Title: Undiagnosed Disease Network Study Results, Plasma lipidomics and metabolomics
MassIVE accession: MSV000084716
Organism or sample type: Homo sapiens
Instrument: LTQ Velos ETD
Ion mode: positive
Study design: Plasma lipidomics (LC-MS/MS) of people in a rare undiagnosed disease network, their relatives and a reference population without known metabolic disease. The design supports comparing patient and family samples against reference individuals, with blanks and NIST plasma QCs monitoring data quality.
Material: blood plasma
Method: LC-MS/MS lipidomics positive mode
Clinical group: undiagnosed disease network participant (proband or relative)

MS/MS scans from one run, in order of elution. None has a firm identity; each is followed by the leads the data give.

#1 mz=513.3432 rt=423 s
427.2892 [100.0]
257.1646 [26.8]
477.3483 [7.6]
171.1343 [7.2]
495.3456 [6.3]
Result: Tentative composition C28H49O8+. A better scan would help confirm this. Some main peaks are unassigned, so the spectrum may be mixed.

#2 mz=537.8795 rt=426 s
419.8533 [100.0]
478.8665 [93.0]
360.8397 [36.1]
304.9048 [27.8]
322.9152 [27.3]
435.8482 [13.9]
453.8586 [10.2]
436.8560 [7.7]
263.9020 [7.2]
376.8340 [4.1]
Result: Likely inorganic or metal-containing ion.

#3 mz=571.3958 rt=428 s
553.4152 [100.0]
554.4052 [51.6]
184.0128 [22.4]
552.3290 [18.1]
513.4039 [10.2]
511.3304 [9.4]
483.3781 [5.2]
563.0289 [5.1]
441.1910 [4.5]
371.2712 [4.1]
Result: Tentative composition C30H55N2O8+. This ion alone may not settle the call. Some main peaks are unassigned, so the spectrum may be mixed.

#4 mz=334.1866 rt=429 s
97.0646 [100.0] C6H9O+
115.0753 [72.6] C6H11O2+
99.0439 [70.4] C5H7O2+
101.0599 [65.7] C5H9O2+
113.0596 [55.1] C6H9O2+
119.0852 [51.5] C9H11+
120.0894 [50.3]
131.0705 [46.9] C6H11O3+
169.0857 [44.9] C9H13O3+ loss of C6H15NO4
95.0858 [35.5] C7H11+
Result: Ion formula C15H28NO7+; adduct and structure open. A better scan would help confirm this.

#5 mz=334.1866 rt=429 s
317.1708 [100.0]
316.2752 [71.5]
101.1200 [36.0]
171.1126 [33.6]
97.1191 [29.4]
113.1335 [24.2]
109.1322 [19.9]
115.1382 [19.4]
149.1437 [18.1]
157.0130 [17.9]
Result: Tentative composition C15H28NO7+. A better scan would help confirm this.

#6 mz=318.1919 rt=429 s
99.0440 [100.0] C5H7O2+
157.0862 [46.5] C8H13O3+ loss of C7H15NO3
97.0647 [45.2] C6H9O+
115.0754 [39.2] C6H11O2+
101.0597 [15.6] C5H9O2+
113.0597 [14.0] C6H9O2+
123.0804 [10.8] C8H11O+ loss of C7H17NO5
141.0911 [9.5] C8H13O2+ loss of C7H15NO4
95.0853 [9.3] C7H11+
318.1955 [7.1]
Result: Ion C15H28NO6+, likely [M+NH4]+ of C15H24O6; structure open.
Ranked candidates for C15H24O6 [M+NH4]+: CC=COC1C(C2COC(C)(C)O2)OC2OC(C)(C)OC21, p=0.11 | not listed, p=0.89

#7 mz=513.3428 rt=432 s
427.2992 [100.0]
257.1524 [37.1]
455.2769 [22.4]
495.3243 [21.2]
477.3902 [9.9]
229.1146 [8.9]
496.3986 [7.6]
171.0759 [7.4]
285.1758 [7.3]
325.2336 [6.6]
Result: Tentative composition C28H49O8+. A better scan would help confirm this. Some main peaks are unassigned, so the spectrum may be mixed.

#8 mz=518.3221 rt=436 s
146.9821 [100.0] C2H5NaO4P+
459.2494 [94.7] C21H41NaO7P+ loss of C3H9N
313.2745 [70.5] C19H37O3+
518.3226 [20.6] precursor
Result: A weak lead: LPC 16:0, C24H50NO7P, [M+Na]+.

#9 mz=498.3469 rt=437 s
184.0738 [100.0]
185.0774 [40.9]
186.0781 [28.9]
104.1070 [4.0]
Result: Ion formula C24H51NO7P+; adduct and structure open. Class: Glycerophospholipids. What was isolated is the M+2 isotope of that ion.

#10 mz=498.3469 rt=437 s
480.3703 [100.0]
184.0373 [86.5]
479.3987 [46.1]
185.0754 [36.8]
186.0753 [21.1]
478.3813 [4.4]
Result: Tentative composition C24H51NO7P+. What was isolated is the M+2 isotope of that ion.

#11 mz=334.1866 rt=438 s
97.0646 [100.0] C6H9O+
101.0597 [64.4] C5H9O2+
99.0434 [51.0] C5H7O2+
113.0602 [47.1] C6H9O2+
215.1287 [39.9] C11H19O4+ loss of C4H9NO3
131.0702 [38.2] C6H11O3+
115.0755 [36.4] C6H11O2+
316.1891 [30.6]
111.0807 [30.5] C7H11O+
109.0658 [28.7] C7H9O+
Result: Ion C15H28NO7+, likely [M+NH4]+ of C15H24O7; structure open. A better scan would help confirm this.

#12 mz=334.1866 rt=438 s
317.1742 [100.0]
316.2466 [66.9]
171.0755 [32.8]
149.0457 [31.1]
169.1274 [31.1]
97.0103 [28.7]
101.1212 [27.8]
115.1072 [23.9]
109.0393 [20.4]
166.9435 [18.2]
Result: Ion formula C15H28NO7+; adduct and structure open. A better scan would help confirm this.

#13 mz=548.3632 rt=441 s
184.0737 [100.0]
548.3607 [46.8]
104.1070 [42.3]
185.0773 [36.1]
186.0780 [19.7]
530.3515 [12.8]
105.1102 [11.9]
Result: A weak lead: LPC 20:3, C28H52NO7P, [M+H]+. What was isolated is the M+2 isotope of that ion.

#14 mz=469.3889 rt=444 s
415.3579 [100.0] C28H47O2+ loss of 3 H2O
291.2323 [33.4]
433.3683 [26.7] C28H49O3+ loss of 2 H2O
397.3474 [15.1] C28H45O+ loss of H8O4
109.1013 [11.5] C8H13+
95.0854 [10.7] C7H11+
97.1010 [9.0] C7H13+
149.1327 [8.4] C11H17+
153.1277 [8.2] C10H17O+
135.1172 [8.1] C10H15+
Result: Ion C28H53O5+, likely [M+H]+ of C28H52O5; structure open.

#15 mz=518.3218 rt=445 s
459.2491 [100.0] C21H41NaO7P+ loss of C3H9N
146.9820 [88.2] C2H5NaO4P+
313.2744 [59.7] C19H37O3+
518.3228 [18.5] precursor
104.1070 [10.9] C5H14NO+
Result: A weak lead: LPC 16:0, C24H50NO7P, [M+Na]+.

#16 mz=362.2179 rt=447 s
320.8379 [100.0]
99.0440 [93.8] C5H7O2+
319.8330 [79.3]
97.0648 [75.5] C6H9O+
113.0602 [48.4] C6H9O2+
337.8402 [35.4]
115.0754 [30.1] C6H11O2+
302.8281 [28.5]
229.8960 [28.3]
111.0814 [24.4] C7H11O+
Result: Ion C17H32NO7+, likely [M+NH4]+ of C17H28O7; structure open. A better scan would help confirm this.

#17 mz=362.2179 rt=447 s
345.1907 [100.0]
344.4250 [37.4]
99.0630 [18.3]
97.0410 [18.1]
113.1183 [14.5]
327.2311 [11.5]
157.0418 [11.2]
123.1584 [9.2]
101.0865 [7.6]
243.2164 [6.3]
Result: Ion formula C17H32NO7+; adduct and structure open. A better scan would help confirm this.

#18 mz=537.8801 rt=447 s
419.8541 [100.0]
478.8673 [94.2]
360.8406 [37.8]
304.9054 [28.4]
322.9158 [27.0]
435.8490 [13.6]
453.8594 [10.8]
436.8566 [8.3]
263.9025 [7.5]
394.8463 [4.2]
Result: Likely inorganic or metal-containing ion.

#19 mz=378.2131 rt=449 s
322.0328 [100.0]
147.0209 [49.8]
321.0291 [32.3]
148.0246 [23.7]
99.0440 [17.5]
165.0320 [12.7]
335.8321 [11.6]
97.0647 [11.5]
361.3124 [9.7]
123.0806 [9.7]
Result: By mass alone: 123.0806 C8H11O+.

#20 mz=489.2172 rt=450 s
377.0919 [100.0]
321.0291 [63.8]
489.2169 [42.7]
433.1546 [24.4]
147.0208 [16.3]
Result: Precursor loses C4H8 to 433.1546. Candidate ion formulas, none certain: C23H39O7P2+, score 0.32.

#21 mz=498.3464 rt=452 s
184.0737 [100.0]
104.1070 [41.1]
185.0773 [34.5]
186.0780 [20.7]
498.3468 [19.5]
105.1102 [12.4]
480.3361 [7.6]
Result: Ion formula C24H51NO7P+; adduct and structure open. What was isolated is the M+2 isotope of that ion.

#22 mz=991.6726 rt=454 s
496.4045 [100.0]
599.4803 [46.2] C35H68O5P+
478.4048 [15.9]
510.4192 [7.4] C27H62NO3P2+
Result: Ion formula C48H101N2O14P2+; adduct and structure open. A better scan would help confirm this.

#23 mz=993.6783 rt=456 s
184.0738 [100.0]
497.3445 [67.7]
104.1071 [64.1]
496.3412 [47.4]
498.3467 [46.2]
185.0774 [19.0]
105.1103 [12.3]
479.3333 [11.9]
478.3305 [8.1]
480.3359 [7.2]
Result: Tentative composition C48H101N2O14P2+. What was isolated is the M+2 isotope of that ion.

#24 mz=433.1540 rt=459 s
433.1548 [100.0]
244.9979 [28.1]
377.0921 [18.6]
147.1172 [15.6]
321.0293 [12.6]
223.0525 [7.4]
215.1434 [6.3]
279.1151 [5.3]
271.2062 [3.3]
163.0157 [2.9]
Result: Precursor loses C4H8 to 377.0921. By mass alone: 147.1172 C11H15+. Candidate ion formulas, none certain: C24H27NaO4P+, score 0.12.

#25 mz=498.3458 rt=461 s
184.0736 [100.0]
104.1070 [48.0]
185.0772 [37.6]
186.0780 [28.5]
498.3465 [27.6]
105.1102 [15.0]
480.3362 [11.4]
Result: Tentative composition C24H51NO7P+. What was isolated is the M+2 isotope of that ion.

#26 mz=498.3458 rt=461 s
480.3339 [100.0] C27H46NO6+ loss of H2O
479.3657 [53.1]
184.0695 [28.3]
185.0759 [11.3]
104.0835 [8.7]
186.0821 [6.2]
478.4102 [4.5]
105.0911 [4.2] C5H13O2+
Result: Tentative composition C27H48NO7+. A better scan would help confirm this.

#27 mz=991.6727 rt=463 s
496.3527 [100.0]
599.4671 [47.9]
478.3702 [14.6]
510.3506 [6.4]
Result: Ion formula C48H101N2O14P2+; adduct and structure open. A better scan would help confirm this.

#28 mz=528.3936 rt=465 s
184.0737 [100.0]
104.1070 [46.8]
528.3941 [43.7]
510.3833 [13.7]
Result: Precursor loses H2O to 510.3833. By mass alone: 104.1070 C5H14NO+. Possible markers: 104.1070 (choline).

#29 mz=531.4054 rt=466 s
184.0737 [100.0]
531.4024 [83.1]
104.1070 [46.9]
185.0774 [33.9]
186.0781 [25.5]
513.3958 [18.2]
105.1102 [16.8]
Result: Precursor loses H2O to 513.3958. By mass alone: 104.1070 C5H14NO+. Possible markers: 104.1070 (choline).

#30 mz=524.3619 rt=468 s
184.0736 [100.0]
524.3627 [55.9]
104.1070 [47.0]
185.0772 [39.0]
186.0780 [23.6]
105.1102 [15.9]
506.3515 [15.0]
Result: Ion formula C26H53NO7P+; adduct and structure open. Class: Glycerophospholipids. What was isolated is the M+2 isotope of that ion.

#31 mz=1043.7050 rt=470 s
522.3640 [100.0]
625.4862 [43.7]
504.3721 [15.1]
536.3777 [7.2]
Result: Tentative composition C52H105N2O14P2+. A better scan would help confirm this. Some main peaks are unassigned, so the spectrum may be mixed.

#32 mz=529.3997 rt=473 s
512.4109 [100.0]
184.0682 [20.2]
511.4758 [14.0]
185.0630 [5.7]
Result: Tentative composition C32H53N2O4+. A better scan would help confirm this. Some main peaks are unassigned, so the spectrum may be mixed.

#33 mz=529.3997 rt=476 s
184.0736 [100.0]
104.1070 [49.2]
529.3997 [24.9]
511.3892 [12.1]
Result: Precursor loses H2O to 511.3892. By mass alone: 104.1070 C5H14NO+. Possible markers: 104.1070 (choline). Candidate ion formulas, none certain: C25H58N2O7P+, score 0.19.

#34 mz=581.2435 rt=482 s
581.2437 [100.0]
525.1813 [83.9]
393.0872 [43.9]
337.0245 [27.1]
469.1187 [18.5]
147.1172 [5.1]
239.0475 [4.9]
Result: Precursor loses C4H8 to 525.1813. By mass alone: 147.1172 C11H15+.
